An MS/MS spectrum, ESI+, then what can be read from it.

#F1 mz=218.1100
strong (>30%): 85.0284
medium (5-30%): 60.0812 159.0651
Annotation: Small ions: 60.0812 C3H10N+. It comes off at 24 s.

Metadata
Organism: Mus musculus
MS platform: Q Exactive
Preparation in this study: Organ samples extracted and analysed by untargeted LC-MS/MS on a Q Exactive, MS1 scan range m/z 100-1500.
Sample: sex: female
Data set: ABX 3D Mouse Plates 22-28
Tags: 3DMouse
Accession: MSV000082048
